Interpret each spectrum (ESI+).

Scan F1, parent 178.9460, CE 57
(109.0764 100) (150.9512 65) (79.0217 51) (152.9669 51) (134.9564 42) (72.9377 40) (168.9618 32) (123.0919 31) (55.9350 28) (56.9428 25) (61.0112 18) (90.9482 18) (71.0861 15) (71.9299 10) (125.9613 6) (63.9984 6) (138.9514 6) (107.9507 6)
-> Reads as iron adduct ion (FeC3H7O3S+). Confidence 0.97. The spectrum may be mixed. RT = 0.8 min

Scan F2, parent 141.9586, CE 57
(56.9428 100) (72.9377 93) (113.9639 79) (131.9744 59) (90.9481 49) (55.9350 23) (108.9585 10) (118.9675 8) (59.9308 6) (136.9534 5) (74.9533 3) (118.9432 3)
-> Reads as inorganic or metal-containing ion. Confidence 0.80. RT = 0.7 min

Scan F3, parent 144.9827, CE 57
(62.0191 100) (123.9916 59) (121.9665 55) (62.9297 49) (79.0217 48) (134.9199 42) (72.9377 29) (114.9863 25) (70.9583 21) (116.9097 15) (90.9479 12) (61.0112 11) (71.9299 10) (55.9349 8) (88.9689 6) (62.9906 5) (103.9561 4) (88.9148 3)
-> Reads as inorganic or metal-containing ion. This scan alone may not settle the call. Confidence 0.78. The spectrum may be mixed. RT = 0.6 min

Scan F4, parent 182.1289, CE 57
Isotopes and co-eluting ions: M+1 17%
(182.1290 100)(C9H16N3O+ precursor) (139.0741 32)(C6H9N3O+•) (124.0507 27)(C5H6N3O+) (126.0664 17)(C5H8N3O+) (140.0820 8)(C6H10N3O+) (70.0656 5)(C4H8N+) (153.0896 5)(C7H11N3O+•) (68.0501 4)(C4H6N+) (136.0759 4)(C8H10NO+) (112.1127 3)(C7H14N+) (138.0660 3)(C6H8N3O+) (56.0500 3)(C3H6N+) (81.0704 3)(C6H9+) (82.0657 3)(C5H8N+) (69.0577 2) (164.0706 2) (152.0703 1) (94.0652 1)
-> Likely formula C9H15N3O ([M+H]+, ion C9H16N3O+). Confidence 0.88. RT = 0.7 min

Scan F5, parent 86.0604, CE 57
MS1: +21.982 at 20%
(86.0605 100)(C4H8NO+ precursor) (69.0340 8)(C4H5O+) (68.0499 1)(C4H6N+) (69.0703 1)
-> Tentatively 2-Pyrrolidinone, OC1=NCCC1 or a related isomer (C4H7NO, [M+H]+). Confidence 0.67. RT = 0.7 min.
Candidates, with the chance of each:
- 2-Pyrrolidinone, OC1=NCCC1 as [M+H]+ 0.44
- gamma-Aminobutyric acid, NCCCC(=O)O as [M+H-H2O]+ 0.05
- none of these 0.51

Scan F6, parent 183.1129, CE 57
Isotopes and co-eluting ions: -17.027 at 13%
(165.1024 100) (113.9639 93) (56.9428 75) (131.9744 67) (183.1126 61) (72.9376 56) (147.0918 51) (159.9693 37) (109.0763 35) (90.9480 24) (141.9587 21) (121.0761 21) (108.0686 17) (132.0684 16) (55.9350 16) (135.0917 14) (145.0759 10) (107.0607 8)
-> Composition C9H15N2O2+; not identified further. Some main peaks are unassigned, so the spectrum may be mixed. RT = 0.7 min

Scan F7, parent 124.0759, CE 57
(124.0758 100)(C7H10NO+ precursor) (83.0609 16) (81.0578 8) (80.0500 6)(C5H6N+) (96.0812 4)(C6H10N+) (107.0608 3) (79.0548 3)(C6H7+) (96.0446 2)(C5H6NO+) (66.0344 2)(C4H4N+) (94.0654 1)(C6H8N+) (53.0391 1)(C4H5+) (95.0494 1)(C6H7O+) (55.0548 1)(C4H7+) (82.0654 1)(C5H8N+) (68.0499 1)
-> Likely formula C7H9NO ([M+H]+, ion C7H10NO+). Confidence 0.95. The spectrum may be mixed. RT = 0.8 min

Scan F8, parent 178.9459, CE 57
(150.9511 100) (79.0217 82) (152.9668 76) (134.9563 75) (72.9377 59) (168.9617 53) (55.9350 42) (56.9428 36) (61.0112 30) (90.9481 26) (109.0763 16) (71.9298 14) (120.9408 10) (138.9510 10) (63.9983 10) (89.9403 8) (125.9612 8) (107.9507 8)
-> Reads as inorganic or metal-containing ion. Confidence 0.80. RT = 0.7 min

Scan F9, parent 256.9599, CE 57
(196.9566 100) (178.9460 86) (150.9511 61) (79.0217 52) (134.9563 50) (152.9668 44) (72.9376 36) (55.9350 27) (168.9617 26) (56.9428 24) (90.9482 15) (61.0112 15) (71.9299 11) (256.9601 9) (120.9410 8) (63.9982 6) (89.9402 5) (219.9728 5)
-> Reads as inorganic or metal-containing ion. Confidence 0.80. RT = 0.7 min

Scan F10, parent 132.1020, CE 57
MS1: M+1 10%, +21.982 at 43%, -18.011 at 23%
(86.0969 100)(C5H12N+) (69.0705 7)(C5H9+) (86.0605 4) (90.9038 3)
-> Tentatively Isoleucine, CCC(C)C(N)C(=O)O or a related isomer (C6H13NO2, [M+H]+). Confidence 0.53. RT = 0.7 min.
Candidates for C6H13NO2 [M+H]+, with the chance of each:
- Isoleucine, CCC(C)C(N)C(=O)O 0.53
- Leucine, CC(C)CC(N)C(=O)O 0.09
- Norleucine, CCCCC(N)C(=O)O 0.03
- none of these 0.35

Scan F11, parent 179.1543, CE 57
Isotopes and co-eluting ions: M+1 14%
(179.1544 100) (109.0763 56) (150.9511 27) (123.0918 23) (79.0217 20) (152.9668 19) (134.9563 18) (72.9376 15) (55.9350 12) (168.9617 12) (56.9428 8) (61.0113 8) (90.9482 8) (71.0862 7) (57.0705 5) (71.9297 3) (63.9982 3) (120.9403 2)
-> Ion formula probably C11H19N2+. RT = 0.8 min

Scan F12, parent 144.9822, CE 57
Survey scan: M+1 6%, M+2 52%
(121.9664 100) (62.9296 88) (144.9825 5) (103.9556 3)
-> Reads as inorganic or metal-containing ion. Confidence 0.80. RT = 0.8 min

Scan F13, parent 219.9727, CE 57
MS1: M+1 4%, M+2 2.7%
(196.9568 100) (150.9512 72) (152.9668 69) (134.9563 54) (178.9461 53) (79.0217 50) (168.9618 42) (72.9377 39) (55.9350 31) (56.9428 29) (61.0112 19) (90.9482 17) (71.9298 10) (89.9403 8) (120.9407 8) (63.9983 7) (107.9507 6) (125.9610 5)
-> Reads as inorganic or metal-containing ion. Confidence 0.80. RT = 0.8 min

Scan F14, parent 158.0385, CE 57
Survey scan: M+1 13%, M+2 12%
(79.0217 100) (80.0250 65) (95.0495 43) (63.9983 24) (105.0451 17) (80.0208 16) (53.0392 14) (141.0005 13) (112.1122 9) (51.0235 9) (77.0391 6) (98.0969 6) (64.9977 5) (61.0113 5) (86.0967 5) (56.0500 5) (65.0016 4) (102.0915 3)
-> Composition C4H13O2S2+; not identified further. The selected precursor is its M+1 isotope peak. RT = 0.7 min

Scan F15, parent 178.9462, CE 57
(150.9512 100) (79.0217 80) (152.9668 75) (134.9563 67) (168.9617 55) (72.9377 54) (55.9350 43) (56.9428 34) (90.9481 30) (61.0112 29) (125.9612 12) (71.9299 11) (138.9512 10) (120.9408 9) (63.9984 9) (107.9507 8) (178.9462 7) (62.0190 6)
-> Reads as inorganic or metal-containing ion. Confidence 0.80. RT = 0.6 min

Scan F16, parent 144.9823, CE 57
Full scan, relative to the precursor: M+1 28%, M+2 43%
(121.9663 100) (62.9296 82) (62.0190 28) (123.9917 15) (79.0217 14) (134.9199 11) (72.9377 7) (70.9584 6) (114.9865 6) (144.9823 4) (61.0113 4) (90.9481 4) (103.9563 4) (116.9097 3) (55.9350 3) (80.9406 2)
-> Reads as inorganic or metal-containing ion. Confidence 0.80. RT = 0.7 min

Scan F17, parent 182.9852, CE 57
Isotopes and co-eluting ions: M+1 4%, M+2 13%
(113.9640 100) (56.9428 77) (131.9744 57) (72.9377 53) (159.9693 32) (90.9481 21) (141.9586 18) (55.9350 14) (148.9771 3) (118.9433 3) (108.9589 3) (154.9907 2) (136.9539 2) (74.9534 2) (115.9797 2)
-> Reads as inorganic or metal-containing ion. Confidence 0.80. RT = 0.8 min

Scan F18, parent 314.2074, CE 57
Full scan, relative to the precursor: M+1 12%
(201.1235 100)(C9H17N2O3+) (197.1286 51)(C10H17N2O2+) (155.1179 48)(C8H15N2O+) (56.0501 43)(C3H6N+) (314.2071 32)(C15H28N3O4+ precursor) (112.1122 28)(C7H14N+) (98.0968 28)(C6H12N+) (86.0969 24)(C5H12N+) (69.0704 23)(C5H9+) (169.1337 18)(C9H17N2O+) (72.0813 18)(C4H10N+) (70.0656 8)(C4H8N+) (91.0548 7)(C7H7+) (55.0549 7)(C4H7+) (141.1388 4)(C8H17N2+) (92.0580 4) (84.0812 3) (215.1389 3)
-> Likely formula C15H27N3O4 ([M+H]+, ion C15H28N3O4+). Likely class: Carboxylic acids and derivatives. Confidence 0.79. RT = 0.7 min

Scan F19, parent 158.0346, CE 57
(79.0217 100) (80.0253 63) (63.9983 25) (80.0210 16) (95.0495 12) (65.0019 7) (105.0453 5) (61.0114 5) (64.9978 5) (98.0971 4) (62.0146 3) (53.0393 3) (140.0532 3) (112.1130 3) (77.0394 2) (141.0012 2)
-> By mass alone: 105.0453 C6H5N2+, 95.0495 C6H7O+. No confident formula. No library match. The spectrum may be mixed. RT = 0.7 min

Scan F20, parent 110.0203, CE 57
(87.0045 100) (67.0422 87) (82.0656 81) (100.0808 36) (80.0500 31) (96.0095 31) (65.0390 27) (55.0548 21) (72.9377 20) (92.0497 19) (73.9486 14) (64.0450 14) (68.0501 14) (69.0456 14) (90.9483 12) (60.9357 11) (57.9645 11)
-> Reads as magnesium adduct ion (MgC2H4N3O+). This scan alone may not settle the call. Confidence 0.90. RT = 0.7 min

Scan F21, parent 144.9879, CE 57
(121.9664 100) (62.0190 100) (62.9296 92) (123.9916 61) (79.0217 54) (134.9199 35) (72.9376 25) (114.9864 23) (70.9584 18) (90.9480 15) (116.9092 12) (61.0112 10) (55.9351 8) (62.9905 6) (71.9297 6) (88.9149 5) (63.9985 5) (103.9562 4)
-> Reads as inorganic or metal-containing ion. Confidence 0.80. RT = 0.6 min

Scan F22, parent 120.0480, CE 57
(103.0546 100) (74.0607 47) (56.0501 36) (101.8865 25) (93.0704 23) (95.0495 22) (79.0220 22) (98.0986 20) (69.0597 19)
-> Ion formula probably C4H10NOS+. This ion alone may not settle the call. RT = 0.7 min

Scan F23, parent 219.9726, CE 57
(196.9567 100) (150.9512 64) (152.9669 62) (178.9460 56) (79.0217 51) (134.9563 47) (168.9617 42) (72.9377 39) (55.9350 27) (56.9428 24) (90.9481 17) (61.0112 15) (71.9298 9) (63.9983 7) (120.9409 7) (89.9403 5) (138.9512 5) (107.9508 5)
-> Reads as inorganic or metal-containing ion. Confidence 0.80. RT = 0.6 min

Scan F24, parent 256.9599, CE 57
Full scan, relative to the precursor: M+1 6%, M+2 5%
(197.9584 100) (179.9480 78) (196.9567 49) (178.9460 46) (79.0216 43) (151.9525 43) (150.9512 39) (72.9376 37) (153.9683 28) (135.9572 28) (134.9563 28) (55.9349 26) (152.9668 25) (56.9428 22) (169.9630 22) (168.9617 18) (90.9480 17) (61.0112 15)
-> Reads as inorganic or metal-containing ion. Confidence 0.80. RT = 0.6 min

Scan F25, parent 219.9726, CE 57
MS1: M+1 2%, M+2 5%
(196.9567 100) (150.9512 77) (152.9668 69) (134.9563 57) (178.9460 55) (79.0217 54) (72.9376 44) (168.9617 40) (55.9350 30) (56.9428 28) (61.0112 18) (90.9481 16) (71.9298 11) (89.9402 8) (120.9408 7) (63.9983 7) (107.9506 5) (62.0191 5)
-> Reads as inorganic or metal-containing ion. Confidence 0.80. RT = 0.7 min

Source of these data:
Instrument: Thermo Q Exactive HF hybrid Orbitrap
Preparation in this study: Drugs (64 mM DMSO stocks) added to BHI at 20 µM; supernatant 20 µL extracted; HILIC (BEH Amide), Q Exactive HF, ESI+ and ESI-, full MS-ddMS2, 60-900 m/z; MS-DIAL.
Treatment: vehicle (DMSO)
Dose: 20 µM
Medium: Brain Heart Infusion
Run type: medium control
Material: bacterial growth medium
Title: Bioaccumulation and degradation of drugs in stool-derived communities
